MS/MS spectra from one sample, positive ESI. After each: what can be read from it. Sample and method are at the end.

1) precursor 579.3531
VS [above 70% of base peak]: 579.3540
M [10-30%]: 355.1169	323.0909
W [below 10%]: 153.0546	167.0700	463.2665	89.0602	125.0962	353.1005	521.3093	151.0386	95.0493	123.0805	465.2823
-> Small ions: 95.0493 C6H7O+, 89.0602 C4H9O2+. Often a marker: 89.0602 (polyethylene glycol unit); isomers are possible. RT = 3.7 min

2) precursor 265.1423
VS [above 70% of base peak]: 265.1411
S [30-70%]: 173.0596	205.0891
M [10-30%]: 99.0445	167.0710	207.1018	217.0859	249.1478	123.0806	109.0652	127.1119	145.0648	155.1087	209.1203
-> Small ions: 167.0710 C9H11O3+, 127.1119 C8H15O+, 109.0652 C7H9O+, 99.0445 C5H7O2+. RT = 3.6 min

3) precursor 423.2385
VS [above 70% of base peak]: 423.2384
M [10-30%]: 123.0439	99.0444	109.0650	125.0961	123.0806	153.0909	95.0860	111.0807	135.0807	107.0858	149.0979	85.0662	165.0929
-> Ranked ion formulas (unconfirmed): C23H35O7+ 0.72; C24H31N4O3+ 0.25. If right, neutral C23H34O7, [M+H]+. If C23H35O7+: fragments: 153.0909 C9H13O2+, 123.0439 C7H7O2+, 111.0807 C7H11O+, 109.0650 C7H9O+, 107.0858 C8H11+, 99.0444 C5H7O2+, 95.0860 C7H11+. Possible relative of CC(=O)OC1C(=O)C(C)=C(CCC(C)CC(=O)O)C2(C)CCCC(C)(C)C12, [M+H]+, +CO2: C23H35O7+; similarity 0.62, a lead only. RT = 3.3 min

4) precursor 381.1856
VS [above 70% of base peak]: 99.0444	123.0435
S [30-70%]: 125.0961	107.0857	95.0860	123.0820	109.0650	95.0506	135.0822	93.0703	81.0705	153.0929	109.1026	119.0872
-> Small ions: 109.0650 C7H9O+, 107.0857 C8H11+, 99.0444 C5H7O2+, 95.0860 C7H11+, 93.0703 C7H9+, 81.0705 C6H9+. RT = 3.4 min

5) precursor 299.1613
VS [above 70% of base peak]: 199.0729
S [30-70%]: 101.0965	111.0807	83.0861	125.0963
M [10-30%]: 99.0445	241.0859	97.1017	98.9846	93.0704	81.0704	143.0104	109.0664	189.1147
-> Tentatively Bis(2-butoxyethyl) hydrogen phosphate, CCCCOCCOP(=O)(O)OCCOCCCC (C12H27O6P, [M+H]+). RT = 3.5 min.
Structure candidates for C12H27O6P [M+H]+, most likely first: Bis(2-butoxyethyl) hydrogen phosphate, CCCCOCCOP(=O)(O)OCCOCCCC: 0.58 | other: 0.42
Fragment ions: 199.0729 C6H16O5P+ | 143.0104 C2H8O5P+ | 111.0807 C7H11O+ | 101.0965 C6H13O+ | 99.0445 C5H7O2+ | 98.9846 H4O4P+ | 97.1017 C7H13+ | 93.0704 C7H9+ | 83.0861 C6H11+ | 81.0704 C6H9+

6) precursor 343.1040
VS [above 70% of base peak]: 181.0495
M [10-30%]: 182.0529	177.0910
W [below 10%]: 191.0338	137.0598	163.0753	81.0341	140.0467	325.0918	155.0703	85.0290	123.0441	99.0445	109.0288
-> Ion formula probably C15H19O9+. A better scan would help confirm this. RT = 2.8 min.
Structure candidates for C15H20O10 [M+H-H2O]+, most likely first: COc1cc(C(=O)OCC2OC(O)C(O)C(O)C2O)cc(OC)c1O: 0.27 | other: 0.73
Fragment ions: 325.0918 C15H17O8+ | 191.0338 C10H7O4+ | 181.0495 C9H9O4+ | 177.0910 C11H13O2+ | 163.0753 C10H11O2+ | 155.0703 C8H11O3+ | 137.0598 C8H9O2+ | 123.0441 C7H7O2+ | 99.0445 C5H7O2+ | 85.0290 C4H5O2+ | 81.0341 C5H5O+

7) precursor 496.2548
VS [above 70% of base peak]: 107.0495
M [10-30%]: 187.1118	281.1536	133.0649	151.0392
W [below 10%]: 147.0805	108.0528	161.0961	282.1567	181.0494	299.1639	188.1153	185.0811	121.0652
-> Tentatively OCC1OC(OC(CCc2ccc(O)cc2)CC(O)CCc2ccc(O)cc2)C(O)C(O)C1O or a related isomer (C25H34O9, [M+NH4]+). RT = 2.9 min.
Structure candidates for C25H34O9 [M+NH4]+, most likely first: OCC1OC(OC(CCc2ccc(O)cc2)CC(O)CCc2ccc(O)cc2)C(O)C(O)C1O: 0.52 | OCC1OC(OC(CCc2ccc(O)cc2)C(O)CCCc2ccc(O)cc2)C(O)C(O)C1O: 0.06 | other: 0.42
Fragment ions: 299.1639 C19H23O3+ | 187.1118 C13H15O+ | 181.0494 C9H9O4+ | 161.0961 C11H13O+ | 151.0392 C8H7O3+ | 147.0805 C10H11O+ | 133.0649 C9H9O+ | 107.0495 C7H7O+

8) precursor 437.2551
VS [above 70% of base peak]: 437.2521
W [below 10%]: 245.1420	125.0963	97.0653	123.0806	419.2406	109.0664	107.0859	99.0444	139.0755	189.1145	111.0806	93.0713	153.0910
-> Small ions: 111.0806 C7H11O+, 107.0859 C8H11+, 99.0444 C5H7O2+, 97.0653 C6H9O+. RT = 3.3 min

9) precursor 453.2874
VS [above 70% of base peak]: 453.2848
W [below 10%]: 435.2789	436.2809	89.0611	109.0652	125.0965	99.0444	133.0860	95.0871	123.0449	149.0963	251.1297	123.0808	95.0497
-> Losses from the precursor: H2O to 435.2789. Small ions: 149.0963 C10H13O+, 133.0860 C6H13O3+, 123.0449 C7H7O2+, 109.0652 C7H9O+, 99.0444 C5H7O2+, 95.0497 C6H7O+. Often a marker: 133.0860 (polyethylene glycol unit); isomers are possible. RT = 3.1 min

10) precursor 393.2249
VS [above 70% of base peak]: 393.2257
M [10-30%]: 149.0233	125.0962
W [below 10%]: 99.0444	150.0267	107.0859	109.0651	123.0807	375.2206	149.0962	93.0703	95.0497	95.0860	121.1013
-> Ion formula probably C22H33O6+. A better scan would help confirm this. RT = 3.4 min.
Structure candidates for C22H32O6 [M+H]+, most likely first: Akaeolide, CCCC1C(=O)C2CCC3(C)CC(C)C(O3)C(O)C=C(C)C(=O)CC1OC2=O: 0.10 | Mangromicin B, CCCC1C(O)=C2CCC3(C)CC(C)C(O3)C(O)C=C(C)C(=O)CC1OC2=O: 0.03 | other: 0.87
Fragment ions: 393.2257 C22H33O6+ precursor | 149.0962 C10H13O+ | 149.0233 C8H5O3+ | 109.0651 C7H9O+ | 107.0859 C8H11+ | 99.0444 C5H7O2+ | 95.0860 C7H11+ | 95.0497 C6H7O+ | 93.0703 C7H9+

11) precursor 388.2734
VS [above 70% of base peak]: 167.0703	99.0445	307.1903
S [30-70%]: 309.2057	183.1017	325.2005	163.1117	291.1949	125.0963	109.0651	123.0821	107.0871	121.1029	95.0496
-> Small ions: 109.0651 C7H9O+, 99.0445 C5H7O2+, 95.0496 C6H7O+. RT = 3.1 min

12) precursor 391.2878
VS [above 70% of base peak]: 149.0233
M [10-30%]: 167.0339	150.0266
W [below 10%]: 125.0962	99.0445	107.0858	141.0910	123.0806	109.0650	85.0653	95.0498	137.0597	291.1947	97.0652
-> Small ions: 107.0858 C8H11+, 99.0445 C5H7O2+. Ranked ion formulas (unconfirmed): C21H43O4S+ 0.33. RT = 2.9 min

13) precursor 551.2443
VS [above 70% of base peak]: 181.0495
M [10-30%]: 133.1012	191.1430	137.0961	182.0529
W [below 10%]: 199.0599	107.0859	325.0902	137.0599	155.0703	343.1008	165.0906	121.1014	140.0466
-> Small ions: 137.0961 C9H13O+, 133.1012 C10H13+. RT = 3.3 min

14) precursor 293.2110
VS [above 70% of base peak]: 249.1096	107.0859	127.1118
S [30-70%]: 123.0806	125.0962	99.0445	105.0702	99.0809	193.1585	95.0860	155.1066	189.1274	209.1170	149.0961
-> Composition C18H29O3+; not identified further. RT = 3.3 min.
Fragment ions: 209.1170 C12H17O3+ | 193.1585 C13H21O+ | 189.1274 C13H17O+ | 155.1066 C9H15O2+ | 149.0961 C10H13O+ | 127.1118 C8H15O+ | 107.0859 C8H11+ | 105.0702 C8H9+ | 99.0809 C6H11O+ | 99.0445 C5H7O2+ | 95.0860 C7H11+

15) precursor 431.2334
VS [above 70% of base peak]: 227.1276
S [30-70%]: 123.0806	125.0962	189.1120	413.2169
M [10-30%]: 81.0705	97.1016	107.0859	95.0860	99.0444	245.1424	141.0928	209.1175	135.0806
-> Small ions: 107.0859 C8H11+, 99.0444 C5H7O2+, 97.1016 C7H13+, 95.0860 C7H11+, 81.0705 C6H9+. RT = 3.8 min

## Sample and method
Species named by the depositors: Homo sapiens
Instrument: Q Exactive
Preparation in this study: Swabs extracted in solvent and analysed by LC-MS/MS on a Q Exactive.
This injection: material: car surface swab; area: passenger
Project: MS Group 3 through 3
Keywords: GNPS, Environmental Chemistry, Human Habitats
